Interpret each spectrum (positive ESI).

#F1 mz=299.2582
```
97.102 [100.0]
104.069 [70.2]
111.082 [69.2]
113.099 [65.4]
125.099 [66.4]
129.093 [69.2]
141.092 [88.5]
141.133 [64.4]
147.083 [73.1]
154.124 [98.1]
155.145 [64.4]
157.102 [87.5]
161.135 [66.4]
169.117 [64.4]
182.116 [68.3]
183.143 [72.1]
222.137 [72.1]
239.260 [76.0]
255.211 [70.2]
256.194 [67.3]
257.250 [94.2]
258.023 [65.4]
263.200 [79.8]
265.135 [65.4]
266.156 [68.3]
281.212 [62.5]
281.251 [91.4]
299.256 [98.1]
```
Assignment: Tentative composition C18H35O3+. Much of the strong signal is not assigned to this ion. tR 346 s.

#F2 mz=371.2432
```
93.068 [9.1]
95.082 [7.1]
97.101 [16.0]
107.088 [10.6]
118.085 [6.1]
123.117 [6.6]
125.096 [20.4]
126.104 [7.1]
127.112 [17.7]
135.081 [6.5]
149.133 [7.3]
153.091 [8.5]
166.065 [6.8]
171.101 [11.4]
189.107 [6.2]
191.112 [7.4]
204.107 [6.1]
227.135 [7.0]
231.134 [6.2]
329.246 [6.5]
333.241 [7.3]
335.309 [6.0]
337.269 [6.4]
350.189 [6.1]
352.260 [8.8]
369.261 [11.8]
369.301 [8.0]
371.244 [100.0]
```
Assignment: Ion formula C20H35O6+; adduct and structure open. Another ion of the same compound would help confirm this. tR 351 s.

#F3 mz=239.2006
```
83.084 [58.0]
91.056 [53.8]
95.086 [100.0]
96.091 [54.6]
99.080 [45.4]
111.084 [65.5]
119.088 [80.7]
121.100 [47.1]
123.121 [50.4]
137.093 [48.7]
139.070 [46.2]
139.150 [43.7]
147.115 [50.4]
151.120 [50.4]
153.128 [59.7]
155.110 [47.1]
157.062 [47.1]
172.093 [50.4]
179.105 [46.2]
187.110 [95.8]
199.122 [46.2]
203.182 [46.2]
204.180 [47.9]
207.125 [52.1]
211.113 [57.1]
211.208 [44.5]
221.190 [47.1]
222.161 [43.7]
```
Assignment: Tentative composition C15H27O2+. Much of the strong signal is not assigned to this ion. tR 356 s.

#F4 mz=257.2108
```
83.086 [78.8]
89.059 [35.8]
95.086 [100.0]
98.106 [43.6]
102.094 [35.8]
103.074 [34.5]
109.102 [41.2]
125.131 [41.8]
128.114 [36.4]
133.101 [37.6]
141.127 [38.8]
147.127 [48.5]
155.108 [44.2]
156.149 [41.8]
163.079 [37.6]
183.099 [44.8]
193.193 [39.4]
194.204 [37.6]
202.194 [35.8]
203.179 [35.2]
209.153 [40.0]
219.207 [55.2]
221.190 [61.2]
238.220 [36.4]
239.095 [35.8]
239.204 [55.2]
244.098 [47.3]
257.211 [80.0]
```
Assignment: Ion formula C15H29O3+; adduct and structure open. tR 357 s.

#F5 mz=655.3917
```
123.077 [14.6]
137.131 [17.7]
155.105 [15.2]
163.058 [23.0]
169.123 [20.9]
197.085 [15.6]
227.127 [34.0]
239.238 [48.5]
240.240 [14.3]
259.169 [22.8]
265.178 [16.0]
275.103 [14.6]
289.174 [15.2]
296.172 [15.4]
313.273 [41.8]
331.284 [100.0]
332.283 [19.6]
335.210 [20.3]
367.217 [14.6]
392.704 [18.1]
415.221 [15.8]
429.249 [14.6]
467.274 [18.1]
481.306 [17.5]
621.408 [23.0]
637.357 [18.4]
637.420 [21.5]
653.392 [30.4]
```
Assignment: Tentative composition C31H59O14+. tR 362 s.

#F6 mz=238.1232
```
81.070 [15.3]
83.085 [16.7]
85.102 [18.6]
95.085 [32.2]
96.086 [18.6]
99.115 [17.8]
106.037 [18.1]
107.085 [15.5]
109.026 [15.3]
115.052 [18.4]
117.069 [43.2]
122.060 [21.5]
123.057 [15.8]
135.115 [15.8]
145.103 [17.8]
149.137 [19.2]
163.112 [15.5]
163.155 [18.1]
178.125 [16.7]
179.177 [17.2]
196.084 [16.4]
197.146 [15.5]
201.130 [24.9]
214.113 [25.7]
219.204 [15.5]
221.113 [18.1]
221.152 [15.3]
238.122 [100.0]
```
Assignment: Tentative composition C16H16NO+. May be an in-source fragment. Much of the strong signal is not assigned to this ion. tR 366 s.

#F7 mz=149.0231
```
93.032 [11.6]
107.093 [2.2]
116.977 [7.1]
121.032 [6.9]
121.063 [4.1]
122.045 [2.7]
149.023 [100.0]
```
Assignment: Tentative composition C8H5O3+. tR 396 s.

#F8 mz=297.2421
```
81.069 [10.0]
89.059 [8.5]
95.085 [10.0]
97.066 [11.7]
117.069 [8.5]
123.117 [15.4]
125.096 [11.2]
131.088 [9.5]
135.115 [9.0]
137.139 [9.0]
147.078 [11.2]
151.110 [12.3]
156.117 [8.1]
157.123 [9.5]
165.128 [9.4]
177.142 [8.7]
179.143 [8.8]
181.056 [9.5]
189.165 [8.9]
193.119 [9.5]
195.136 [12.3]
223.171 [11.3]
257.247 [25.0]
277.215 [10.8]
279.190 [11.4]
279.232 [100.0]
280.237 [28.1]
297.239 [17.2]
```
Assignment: Tentative composition C18H33O3+. tR 396 s.
Fragment ions: 81.069: C6H9+; 95.085: C7H11+; 117.069: C9H9+ (C9H24O3 lost); 123.117: C9H15+ (C9H18O3 lost); 125.096: C8H13O+ (C10H20O2 lost); 151.110: C10H15O+ (C8H18O2 lost); 157.123: C9H17O2+ (C9H16O lost); 165.128: C11H17O+ (C7H16O2 lost); 179.143: C12H19O+ (C6H14O2 lost); 279.232: C18H31O2+ (H2O lost); 297.239: C18H33O3+ precursor

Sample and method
Source given for the study: environmental samples
MS platform: maXis
Material: house surface swab
Setting: houses along an urbanization gradient, Amazon
Data set: Amazon urbanization - housing analysis
Keywords: urbanization, housing, Amazon, environment
